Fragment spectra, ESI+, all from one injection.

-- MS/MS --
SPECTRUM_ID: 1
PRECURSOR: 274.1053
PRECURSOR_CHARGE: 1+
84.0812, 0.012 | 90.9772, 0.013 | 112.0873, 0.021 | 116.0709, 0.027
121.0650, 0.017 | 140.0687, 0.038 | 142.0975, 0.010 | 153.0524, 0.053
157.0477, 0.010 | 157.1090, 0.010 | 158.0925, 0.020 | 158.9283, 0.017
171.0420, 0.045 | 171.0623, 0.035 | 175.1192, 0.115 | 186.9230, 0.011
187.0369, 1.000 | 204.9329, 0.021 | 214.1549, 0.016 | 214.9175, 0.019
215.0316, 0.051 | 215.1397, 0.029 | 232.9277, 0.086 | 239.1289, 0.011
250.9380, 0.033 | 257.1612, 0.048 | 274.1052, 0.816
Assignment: Ion formula probably C13H17NNaO4+. Retention 0.8 min.
Assigned peaks: 153.0524: C6H10NaO3+; 171.0420: C9H8NaO2+; 187.0369: C9H8NaO3+; 215.0316: C10H8NaO4+; 274.1052: C13H17NNaO4+ (precursor)

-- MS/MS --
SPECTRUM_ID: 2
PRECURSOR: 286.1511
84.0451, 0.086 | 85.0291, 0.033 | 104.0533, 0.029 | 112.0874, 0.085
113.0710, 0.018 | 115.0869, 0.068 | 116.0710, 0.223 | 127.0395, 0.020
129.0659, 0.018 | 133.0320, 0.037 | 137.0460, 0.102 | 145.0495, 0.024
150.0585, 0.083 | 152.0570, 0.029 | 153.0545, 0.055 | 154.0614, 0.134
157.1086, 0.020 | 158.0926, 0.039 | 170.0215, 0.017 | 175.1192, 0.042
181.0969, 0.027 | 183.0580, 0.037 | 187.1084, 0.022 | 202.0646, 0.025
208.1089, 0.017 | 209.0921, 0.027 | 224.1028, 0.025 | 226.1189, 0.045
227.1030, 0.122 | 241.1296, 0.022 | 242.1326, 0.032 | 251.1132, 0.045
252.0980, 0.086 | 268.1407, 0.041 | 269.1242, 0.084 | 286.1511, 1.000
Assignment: Likely formula C11H19N5O4 ([M+H]+, ion C11H20N5O4+). Class: Carboxylic acids and derivatives. Retention 0.8 min.
Assigned peaks: 84.0451: C4H6NO+; 85.0291: C4H5O2+; 112.0874: C5H10N3+; 113.0710: C5H9N2O+; 115.0869: C5H11N2O+; 116.0710: C5H10NO2+; 127.0395: C6H7O3+; 129.0659: C5H9N2O2+; 137.0460: C5H5N4O+; 145.0495: C6H9O4+; 152.0570: C5H6N5O+; 153.0545: C8H9O3+; 154.0614: C6H8N3O2+; 157.1086: C6H13N4O+; 158.0926: C6H12N3O2+; 175.1192: C6H15N4O2+; 181.0969: C9H13N2O2+; 187.1084: C8H15N2O3+; 208.1089: C10H14N3O2+; 209.0921: C10H13N2O3+; 224.1028: C10H14N3O3+; 226.1189: C10H16N3O3+; 227.1030: C10H15N2O4+; 241.1296: C10H17N4O3+; 268.1407: C11H18N5O3+; 269.1242: C11H17N4O4+; 286.1511: C11H20N5O4+ (precursor)
Chance of each structure for C11H19N5O4 [M+H]+: 17% NC(N)=NCCCC(NC(=O)C1CCC(=O)N1)C(=O)O; 83% something else

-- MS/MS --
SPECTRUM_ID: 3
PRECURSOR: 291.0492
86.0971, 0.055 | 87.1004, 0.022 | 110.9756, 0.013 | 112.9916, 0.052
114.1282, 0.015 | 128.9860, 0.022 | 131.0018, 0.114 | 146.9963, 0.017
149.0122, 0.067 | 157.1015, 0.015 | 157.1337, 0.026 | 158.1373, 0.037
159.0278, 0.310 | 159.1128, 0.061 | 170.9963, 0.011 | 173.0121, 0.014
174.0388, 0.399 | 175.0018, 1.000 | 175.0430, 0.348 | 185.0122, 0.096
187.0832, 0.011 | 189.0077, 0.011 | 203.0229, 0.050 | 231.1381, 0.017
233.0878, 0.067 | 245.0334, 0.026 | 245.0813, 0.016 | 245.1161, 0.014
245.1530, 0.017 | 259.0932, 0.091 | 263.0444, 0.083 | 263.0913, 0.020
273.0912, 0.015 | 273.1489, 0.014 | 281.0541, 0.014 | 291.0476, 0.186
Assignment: [M+K]+ of C10H12N4O4; best candidate, uncertain: Deoxyinosine, O=c1[nH]cnc2c1ncn2C1CC(O)C(CO)O1. Another ion of the same compound would help confirm this. Retention 1.0 min.
Assigned peaks: 131.0018: C5H4KN2+; 149.0122: C5H6KN2O+; 174.0388: C4H6N4O4+•; 175.0018: C5H4KN4O+; 185.0122: C8H6KN2O+; 203.0229: C8H8KN2O2+; 291.0476: C10H12KN4O4+ (precursor)

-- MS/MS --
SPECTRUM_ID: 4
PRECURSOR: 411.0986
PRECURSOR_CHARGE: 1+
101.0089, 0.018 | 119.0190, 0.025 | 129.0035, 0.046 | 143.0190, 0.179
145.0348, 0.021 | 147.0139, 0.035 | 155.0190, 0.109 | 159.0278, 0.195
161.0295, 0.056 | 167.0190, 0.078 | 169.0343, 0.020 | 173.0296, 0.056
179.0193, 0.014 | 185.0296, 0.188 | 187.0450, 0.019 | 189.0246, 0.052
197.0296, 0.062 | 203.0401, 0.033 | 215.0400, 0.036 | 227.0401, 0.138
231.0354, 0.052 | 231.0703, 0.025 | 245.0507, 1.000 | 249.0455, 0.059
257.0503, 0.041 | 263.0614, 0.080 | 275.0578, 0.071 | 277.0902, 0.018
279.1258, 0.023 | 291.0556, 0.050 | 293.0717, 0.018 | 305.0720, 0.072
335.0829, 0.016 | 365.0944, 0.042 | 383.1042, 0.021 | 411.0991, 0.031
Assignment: Candidate ion formulas, none certain: C12H19N4O12+, score 0.18. Retention 0.7 min.

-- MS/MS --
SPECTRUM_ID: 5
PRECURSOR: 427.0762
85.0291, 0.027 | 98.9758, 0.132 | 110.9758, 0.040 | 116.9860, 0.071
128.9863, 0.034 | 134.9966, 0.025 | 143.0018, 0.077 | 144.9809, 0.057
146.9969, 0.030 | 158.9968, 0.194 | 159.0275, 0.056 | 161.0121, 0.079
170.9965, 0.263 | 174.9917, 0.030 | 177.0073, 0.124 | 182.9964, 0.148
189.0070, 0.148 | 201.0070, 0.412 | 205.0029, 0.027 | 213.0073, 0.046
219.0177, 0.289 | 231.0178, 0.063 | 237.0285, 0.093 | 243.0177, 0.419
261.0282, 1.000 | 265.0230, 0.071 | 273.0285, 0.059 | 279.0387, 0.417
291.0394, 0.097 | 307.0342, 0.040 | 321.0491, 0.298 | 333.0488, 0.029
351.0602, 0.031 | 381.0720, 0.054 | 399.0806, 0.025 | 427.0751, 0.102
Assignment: Likely metal adduct ion. Retention 0.8 min.

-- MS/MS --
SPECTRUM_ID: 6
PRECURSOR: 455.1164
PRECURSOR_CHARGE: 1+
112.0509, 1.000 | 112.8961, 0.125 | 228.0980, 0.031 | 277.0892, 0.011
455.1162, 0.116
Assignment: Ion formula probably C18H24NaO12+. A better scan would help confirm this. Retention 0.7 min.

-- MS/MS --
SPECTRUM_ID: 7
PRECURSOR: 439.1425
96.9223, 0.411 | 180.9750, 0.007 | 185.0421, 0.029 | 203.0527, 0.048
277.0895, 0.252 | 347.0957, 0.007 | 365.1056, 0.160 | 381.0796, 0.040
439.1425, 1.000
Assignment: Likely formula C15H28O13 ([M+Na]+, ion C15H28NaO13+). Retention 0.7 min.
Assigned peaks: 185.0421: C6H10NaO5+; 203.0527: C6H12NaO6+; 277.0895: C9H18NaO8+; 365.1056: C12H22NaO11+; 439.1425: C15H28NaO13+ (precursor)

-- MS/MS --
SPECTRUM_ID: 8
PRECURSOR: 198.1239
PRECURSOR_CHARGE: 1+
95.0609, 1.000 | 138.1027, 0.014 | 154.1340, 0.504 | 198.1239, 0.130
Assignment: Ion formula probably C9H16N3O2+. Retention 0.6 min.
Assigned peaks: 95.0609: C5H7N2+; 154.1340: C8H16N3+; 198.1239: C9H16N3O2+ (precursor)

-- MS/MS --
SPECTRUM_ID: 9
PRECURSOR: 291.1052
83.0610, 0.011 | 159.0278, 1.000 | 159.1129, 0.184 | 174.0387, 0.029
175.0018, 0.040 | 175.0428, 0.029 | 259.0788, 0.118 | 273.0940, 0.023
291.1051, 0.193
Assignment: Ion formula probably C11H16N4NaO4+. Another ion of the same compound would help confirm this. Retention 0.8 min.
Assigned peaks: 159.0278: C5H4N4NaO+; 159.1129: C7H15N2O2+; 291.1051: C11H16N4NaO4+ (precursor)

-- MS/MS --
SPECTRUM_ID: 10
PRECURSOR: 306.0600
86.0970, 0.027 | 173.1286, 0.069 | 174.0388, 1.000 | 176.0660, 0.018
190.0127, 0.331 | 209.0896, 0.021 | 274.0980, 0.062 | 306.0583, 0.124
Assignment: No confident match or formula. Retention 0.9 min.

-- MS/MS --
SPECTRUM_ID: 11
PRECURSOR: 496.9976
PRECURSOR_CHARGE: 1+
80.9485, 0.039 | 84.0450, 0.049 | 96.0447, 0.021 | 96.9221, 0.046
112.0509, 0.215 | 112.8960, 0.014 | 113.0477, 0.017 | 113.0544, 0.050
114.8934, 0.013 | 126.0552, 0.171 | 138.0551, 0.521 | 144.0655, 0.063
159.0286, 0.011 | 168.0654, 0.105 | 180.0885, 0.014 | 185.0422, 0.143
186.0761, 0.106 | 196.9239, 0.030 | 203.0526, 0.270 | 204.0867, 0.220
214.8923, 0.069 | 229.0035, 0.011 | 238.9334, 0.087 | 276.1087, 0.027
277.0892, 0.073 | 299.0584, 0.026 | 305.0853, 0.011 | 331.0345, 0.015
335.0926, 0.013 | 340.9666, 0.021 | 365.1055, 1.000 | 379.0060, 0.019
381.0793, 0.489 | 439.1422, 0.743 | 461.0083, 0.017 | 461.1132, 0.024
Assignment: Small ions: 144.0655 C6H10NO3+, 138.0551 C7H8NO2+, 126.0552 C6H8NO2+, 112.0509 C4H6N3O+. Retention 0.7 min.

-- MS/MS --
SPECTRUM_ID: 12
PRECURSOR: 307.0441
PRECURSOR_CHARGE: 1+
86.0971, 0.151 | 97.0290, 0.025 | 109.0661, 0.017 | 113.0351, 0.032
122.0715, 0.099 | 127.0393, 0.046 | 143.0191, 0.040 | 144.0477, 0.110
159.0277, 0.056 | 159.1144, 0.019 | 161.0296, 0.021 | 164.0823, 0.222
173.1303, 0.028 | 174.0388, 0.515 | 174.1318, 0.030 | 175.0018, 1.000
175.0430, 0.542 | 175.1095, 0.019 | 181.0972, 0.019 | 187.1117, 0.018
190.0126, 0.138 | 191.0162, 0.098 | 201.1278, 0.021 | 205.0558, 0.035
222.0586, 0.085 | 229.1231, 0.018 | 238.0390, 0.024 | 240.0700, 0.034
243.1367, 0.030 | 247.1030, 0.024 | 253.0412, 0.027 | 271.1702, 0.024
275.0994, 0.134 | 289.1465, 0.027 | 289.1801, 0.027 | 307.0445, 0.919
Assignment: Neutral losses: C5H8O4 to 175.0018. Small ions: 122.0715 C6H8N3+, 86.0971 C5H12N+. Retention 0.9 min.

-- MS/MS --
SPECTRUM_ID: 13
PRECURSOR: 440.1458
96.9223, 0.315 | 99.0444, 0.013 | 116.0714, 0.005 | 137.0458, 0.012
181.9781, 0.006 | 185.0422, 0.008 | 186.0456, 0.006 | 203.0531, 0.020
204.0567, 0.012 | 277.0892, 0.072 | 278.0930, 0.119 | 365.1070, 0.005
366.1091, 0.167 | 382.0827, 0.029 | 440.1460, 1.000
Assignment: The ion is C15H28NaO13+. The selected precursor is its M+1 isotope peak. Retention 0.7 min.

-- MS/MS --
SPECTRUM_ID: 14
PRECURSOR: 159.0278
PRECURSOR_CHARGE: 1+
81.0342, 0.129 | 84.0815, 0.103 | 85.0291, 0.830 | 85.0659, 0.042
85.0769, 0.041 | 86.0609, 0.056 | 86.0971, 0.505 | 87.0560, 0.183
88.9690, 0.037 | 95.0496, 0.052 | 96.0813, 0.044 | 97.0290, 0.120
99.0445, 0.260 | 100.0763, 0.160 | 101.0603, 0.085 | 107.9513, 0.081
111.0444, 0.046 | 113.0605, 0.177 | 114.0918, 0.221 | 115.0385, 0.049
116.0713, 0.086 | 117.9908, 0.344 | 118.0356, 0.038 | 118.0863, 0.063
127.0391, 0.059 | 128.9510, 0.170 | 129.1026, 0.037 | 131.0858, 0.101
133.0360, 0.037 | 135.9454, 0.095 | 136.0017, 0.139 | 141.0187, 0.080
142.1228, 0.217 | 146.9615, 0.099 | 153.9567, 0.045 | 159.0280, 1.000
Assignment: Small ions: 141.0187 C6H5O4+, 127.0391 C6H7O3+, 111.0444 C6H7O2+, 99.0445 C5H7O2+, 97.0290 C5H5O2+, 85.0291 C4H5O2+, 81.0342 C5H5O+. Retention 0.9 min.

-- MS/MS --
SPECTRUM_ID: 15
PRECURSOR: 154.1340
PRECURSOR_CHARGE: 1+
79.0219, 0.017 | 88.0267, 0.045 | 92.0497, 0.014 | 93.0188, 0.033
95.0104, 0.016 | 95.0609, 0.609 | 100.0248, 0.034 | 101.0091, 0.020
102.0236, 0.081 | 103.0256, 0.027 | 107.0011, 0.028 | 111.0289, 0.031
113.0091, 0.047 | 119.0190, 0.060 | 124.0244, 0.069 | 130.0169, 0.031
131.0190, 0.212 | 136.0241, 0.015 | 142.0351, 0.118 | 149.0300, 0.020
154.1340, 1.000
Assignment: Likely formula C8H15N3 ([M+H]+, ion C8H16N3+). Retention 0.6 min.
Assigned peaks: 95.0609: C5H7N2+; 154.1340: C8H16N3+ (precursor)

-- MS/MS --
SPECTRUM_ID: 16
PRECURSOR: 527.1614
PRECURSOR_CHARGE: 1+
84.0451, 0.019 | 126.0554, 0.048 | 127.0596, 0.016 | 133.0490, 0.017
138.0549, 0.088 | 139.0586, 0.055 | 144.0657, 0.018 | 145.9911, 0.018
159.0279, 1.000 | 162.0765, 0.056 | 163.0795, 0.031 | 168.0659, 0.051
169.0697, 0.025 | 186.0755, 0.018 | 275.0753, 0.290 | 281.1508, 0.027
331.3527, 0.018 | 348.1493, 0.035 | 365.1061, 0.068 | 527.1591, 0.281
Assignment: Small ions: 168.0659 C8H10NO3+, 162.0765 C6H12NO4+, 138.0549 C7H8NO2+. Retention 1.1 min.

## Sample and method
Source given for the study: environmental samples
Acquired on: Q Exactive
Preparation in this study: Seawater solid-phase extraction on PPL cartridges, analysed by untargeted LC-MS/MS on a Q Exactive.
Extract: PPL solid-phase extraction
Material: coastal sea water DOM
Dataset: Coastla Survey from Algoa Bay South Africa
